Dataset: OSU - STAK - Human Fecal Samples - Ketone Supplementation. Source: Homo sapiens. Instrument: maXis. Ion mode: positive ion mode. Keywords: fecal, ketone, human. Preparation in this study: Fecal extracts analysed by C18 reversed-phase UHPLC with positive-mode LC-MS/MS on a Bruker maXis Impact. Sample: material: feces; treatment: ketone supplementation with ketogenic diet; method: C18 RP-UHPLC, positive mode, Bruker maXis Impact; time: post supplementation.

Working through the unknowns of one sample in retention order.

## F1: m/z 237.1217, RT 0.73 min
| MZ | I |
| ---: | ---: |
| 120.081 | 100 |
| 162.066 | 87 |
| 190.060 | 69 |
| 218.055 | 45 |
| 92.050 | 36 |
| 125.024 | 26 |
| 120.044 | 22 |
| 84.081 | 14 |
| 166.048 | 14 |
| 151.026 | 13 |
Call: Ion C12H17N2O3+, likely [M+H]+ of C12H16N2O3; structure open. This scan alone may not settle the call.
Assigned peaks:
- m/z 84.081 C5H10N+ (C7H7NO3 lost)
- m/z 92.050 C6H6N+ (C6H11NO3 lost)
- m/z 120.044 C7H6NO+ (C5H11NO2 lost)
- m/z 120.081 C8H10N+ (C4H7NO3 lost)
- m/z 125.024 C6H5O3+ (C6H12N2 lost)
- m/z 166.048 C8H8NO3+ (C4H9N lost)

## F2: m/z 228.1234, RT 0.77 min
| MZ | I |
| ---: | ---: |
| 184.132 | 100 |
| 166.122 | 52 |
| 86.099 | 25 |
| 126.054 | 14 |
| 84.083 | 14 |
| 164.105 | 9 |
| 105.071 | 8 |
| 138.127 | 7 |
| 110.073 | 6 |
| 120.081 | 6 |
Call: Ion C11H18NO4+, likely [M+H]+ of C11H17NO4; structure open.
Assigned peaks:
- m/z 105.071 C8H9+ (C3H9NO4 lost)
- m/z 120.081 C8H10N+ (C3H8O4 lost)
- m/z 126.054 C6H8NO2+ (C5H10O2 lost)
- m/z 138.127 C9H16N+ (C2H2O4 lost)
- m/z 164.105 C10H14NO+ (CH2O2 + H2O lost)
- m/z 166.122 C10H16NO+ (CH2O3 lost)
- m/z 184.132 C10H18NO2+ (CO2 lost)

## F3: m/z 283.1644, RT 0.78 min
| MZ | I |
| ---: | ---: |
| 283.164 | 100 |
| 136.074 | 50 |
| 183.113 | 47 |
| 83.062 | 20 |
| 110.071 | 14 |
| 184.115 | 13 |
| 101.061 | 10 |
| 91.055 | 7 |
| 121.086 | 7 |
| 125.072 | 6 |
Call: Best ion formula, uncertain: C14H23N2O4+. Class: Carboxylic acids and derivatives.
Assigned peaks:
- m/z 91.055 C7H7+ (C7H16N2O4 lost)
- m/z 101.061 C5H9O2+ (C9H14N2O2 lost)
- m/z 121.086 C5H13O3+ (C9H10N2O lost)
- m/z 125.072 C6H9N2O+ (C8H14O3 lost)
- m/z 136.074 C8H10NO+ (C6H13NO3 lost)
- m/z 183.113 C9H15N2O2+ (C5H8O2 lost)
- m/z 283.164 C14H23N2O4+ precursor

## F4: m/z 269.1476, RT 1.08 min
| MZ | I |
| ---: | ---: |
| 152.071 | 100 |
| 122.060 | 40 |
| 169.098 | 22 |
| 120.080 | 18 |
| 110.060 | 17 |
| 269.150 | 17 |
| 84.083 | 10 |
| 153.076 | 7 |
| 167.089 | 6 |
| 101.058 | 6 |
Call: Tentative formulas, best first: C13H21N2O4+, score 0.19.

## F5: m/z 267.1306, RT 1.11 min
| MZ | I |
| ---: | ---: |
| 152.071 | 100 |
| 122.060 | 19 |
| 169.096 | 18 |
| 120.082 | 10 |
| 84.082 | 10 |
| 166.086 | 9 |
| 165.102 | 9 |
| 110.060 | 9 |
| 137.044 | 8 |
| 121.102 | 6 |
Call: Small ions: 84.082 C5H10N+.

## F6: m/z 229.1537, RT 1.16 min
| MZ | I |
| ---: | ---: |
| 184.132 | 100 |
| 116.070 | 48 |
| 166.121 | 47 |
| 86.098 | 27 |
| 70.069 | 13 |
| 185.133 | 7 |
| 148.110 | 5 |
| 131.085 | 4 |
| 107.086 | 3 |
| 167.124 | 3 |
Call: Ion C11H21N2O3+, likely [M+H]+ of C11H20N2O3; structure open. Class: Carboxylic acids and derivatives.
Assigned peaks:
- m/z 116.070 C5H10NO2+ (C6H11NO lost)
- m/z 131.085 C10H11+ (CH10N2O3 lost)
- m/z 148.110 C10H14N+ (CH7NO3 lost)
- m/z 166.121 C10H16NO+ (CH5NO2 lost)
- m/z 184.132 C10H18NO2+ (CH3NO lost)

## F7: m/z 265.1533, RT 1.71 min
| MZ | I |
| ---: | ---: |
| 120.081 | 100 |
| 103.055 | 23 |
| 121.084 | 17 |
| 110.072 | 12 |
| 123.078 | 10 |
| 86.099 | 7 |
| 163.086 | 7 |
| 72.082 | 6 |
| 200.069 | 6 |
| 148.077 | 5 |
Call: Ion C14H21N2O3+, likely [M+H]+ of C14H20N2O3; structure open. Class: Carboxylic acids and derivatives.
Structure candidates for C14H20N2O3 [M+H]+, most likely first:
- Valylphenylalanine, CC(C)C(N)C(=O)NC(Cc1ccccc1)C(=O)O (0.10)
- none of these (0.90)
Assigned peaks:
- m/z 72.082 C4H10N+ (C10H11NO3 lost)
- m/z 103.055 C8H7+ (C6H14N2O3 lost)
- m/z 120.081 C8H10N+ (C6H11NO3 lost)
- m/z 148.077 C9H10NO+ (C5H11NO2 lost)
- m/z 163.086 C9H11N2O+ (C5H10O2 lost)

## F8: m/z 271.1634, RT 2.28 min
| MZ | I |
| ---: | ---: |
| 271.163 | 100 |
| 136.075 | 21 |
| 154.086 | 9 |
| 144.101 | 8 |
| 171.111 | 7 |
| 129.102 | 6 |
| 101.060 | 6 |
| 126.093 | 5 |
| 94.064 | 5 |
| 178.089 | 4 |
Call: Ion C13H23N2O4+, likely [M+H]+ of C13H22N2O4; structure open. This scan alone may not settle the call.
Assigned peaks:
- m/z 94.064 C6H8N+ (C7H15NO4 lost)
- m/z 101.060 C5H9O2+ (C8H14N2O2 lost)
- m/z 129.102 C6H13N2O+ (C7H10O3 lost)
- m/z 136.075 C8H10NO+ (C5H13NO3 lost)
- m/z 144.101 C7H14NO2+ (C6H9NO2 lost)
- m/z 154.086 C8H12NO2+ (C5H11NO2 lost)
- m/z 171.111 C8H15N2O2+ (C5H8O2 lost)
- m/z 271.163 C13H23N2O4+ precursor

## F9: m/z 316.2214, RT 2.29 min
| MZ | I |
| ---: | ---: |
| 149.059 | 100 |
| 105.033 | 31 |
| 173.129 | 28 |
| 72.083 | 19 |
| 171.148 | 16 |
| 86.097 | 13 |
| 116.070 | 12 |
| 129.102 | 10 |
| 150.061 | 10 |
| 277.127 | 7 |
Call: Small ions: 116.070 C5H10NO2+, 86.097 C5H12N+.

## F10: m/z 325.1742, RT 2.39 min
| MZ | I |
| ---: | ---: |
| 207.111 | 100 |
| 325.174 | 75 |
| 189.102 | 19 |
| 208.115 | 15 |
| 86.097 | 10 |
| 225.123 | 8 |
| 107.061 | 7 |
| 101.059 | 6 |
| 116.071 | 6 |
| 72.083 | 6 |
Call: Best ion formula, uncertain: C16H25N2O5+. This scan alone may not settle the call.
Assigned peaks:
- m/z 86.097 C5H12N+
- m/z 101.059 C5H9O2+
- m/z 107.061 C6H7N2+
- m/z 116.071 C5H10NO2+
- m/z 189.102 C11H13N2O+ (C5H12O4 lost)
- m/z 207.111 C11H15N2O2+ (C5H10O3 lost)
- m/z 225.123 C11H17N2O3+ (C5H8O2 lost)
- m/z 325.174 C16H25N2O5+ precursor

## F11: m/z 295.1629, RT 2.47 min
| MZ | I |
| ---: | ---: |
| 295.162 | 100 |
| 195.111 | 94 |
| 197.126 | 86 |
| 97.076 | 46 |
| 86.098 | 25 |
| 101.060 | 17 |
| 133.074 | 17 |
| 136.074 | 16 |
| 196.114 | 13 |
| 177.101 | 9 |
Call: The ion is C15H23N2O4+. This scan alone may not settle the call.
Assigned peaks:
- m/z 86.098 C5H12N+
- m/z 97.076 C5H9N2+ (C10H14O4 lost)
- m/z 101.060 C5H9O2+ (C10H14N2O2 lost)
- m/z 133.074 C8H9N2+ (C7H14O4 lost)
- m/z 136.074 C8H10NO+ (C7H13NO3 lost)
- m/z 177.101 C10H13N2O+ (C5H10O3 lost)
- m/z 195.111 C10H15N2O2+ (C5H8O2 lost)
- m/z 197.126 C10H17N2O2+ (C5H6O2 lost)
- m/z 295.162 C15H23N2O4+ precursor

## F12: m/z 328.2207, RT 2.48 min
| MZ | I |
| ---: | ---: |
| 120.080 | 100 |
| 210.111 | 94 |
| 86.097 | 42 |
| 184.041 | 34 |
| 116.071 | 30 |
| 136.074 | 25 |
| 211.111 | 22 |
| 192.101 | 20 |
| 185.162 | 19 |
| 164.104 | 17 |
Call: Best ion formula, uncertain: C16H30N3O4+. This scan alone may not settle the call.
Structure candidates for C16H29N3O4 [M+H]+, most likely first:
- Ile-Val-Pro, CCC(C)C(N)C(=O)NC(C(=O)N1CCCC1C(=O)O)C(C)C (0.06)
- Val-Ile-Pro, CCC(C)C(NC(=O)C(N)C(C)C)C(=O)N1CCCC1C(=O)O (0.05)
- Leu-Val-Pro, CC(C)CC(N)C(=O)NC(C(=O)N1CCCC1C(=O)O)C(C)C (0.04)
- none of these (0.85)
Assigned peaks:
- m/z 86.097 C5H12N+
- m/z 116.071 C5H10NO2+
- m/z 120.080 C8H10N+
- m/z 210.111 C11H16NO3+ (C5H14N2O lost)

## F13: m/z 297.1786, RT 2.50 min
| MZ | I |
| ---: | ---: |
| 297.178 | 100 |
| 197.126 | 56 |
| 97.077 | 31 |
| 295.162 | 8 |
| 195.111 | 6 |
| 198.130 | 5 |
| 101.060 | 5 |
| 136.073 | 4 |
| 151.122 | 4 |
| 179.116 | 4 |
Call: Best ion formula, uncertain: C15H25N2O4+. This scan alone may not settle the call.
Assigned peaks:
- m/z 97.077 C5H9N2+
- m/z 101.060 C5H9O2+ (C10H16N2O2 lost)
- m/z 151.122 C9H15N2+ (C6H10O4 lost)
- m/z 179.116 C10H15N2O+ (C5H10O3 lost)
- m/z 195.111 C10H15N2O2+ (C5H10O2 lost)
- m/z 197.126 C10H17N2O2+ (C5H8O2 lost)
- m/z 297.178 C15H25N2O4+ precursor

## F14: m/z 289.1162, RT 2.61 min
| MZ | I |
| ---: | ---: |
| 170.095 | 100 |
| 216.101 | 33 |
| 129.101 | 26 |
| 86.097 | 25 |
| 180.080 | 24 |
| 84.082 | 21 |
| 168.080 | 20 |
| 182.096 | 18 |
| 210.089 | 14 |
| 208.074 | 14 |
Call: Ion C15H17N2O4+, likely [M+H]+ of C15H16N2O4; structure open. This scan alone may not settle the call.
Structure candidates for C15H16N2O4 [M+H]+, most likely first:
- O=C(O)CCC1NC(C(=O)O)Cc2c1[nH]c1ccccc21 (0.44)
- O=C(O)CCC1(C(=O)O)NCCc2c1[nH]c1ccccc21 (0.08)
- none of these (0.48)
Assigned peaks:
- m/z 84.082 C5H10N+
- m/z 86.097 C5H12N+
- m/z 168.080 C12H10N+ (C3H7NO4 lost)
- m/z 170.095 C12H12N+ (C3H5NO4 lost)
- m/z 180.080 C13H10N+ (C2H7NO4 lost)
- m/z 182.096 C13H12N+ (C2H5NO4 lost)
- m/z 208.074 C14H10NO+ (CH7NO3 lost)
- m/z 216.101 C13H14NO2+ (C2H3NO2 lost)

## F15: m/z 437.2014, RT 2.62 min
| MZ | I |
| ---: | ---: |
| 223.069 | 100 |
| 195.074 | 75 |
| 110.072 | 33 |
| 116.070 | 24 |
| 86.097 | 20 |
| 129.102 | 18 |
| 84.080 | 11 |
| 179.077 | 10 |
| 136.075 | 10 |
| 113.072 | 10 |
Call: Small ions: 116.070 C5H10NO2+, 113.072 C5H9N2O+, 86.097 C5H12N+, 84.080 C5H10N+. Possible markers: 86.097 (leucine or isoleucine immonium).
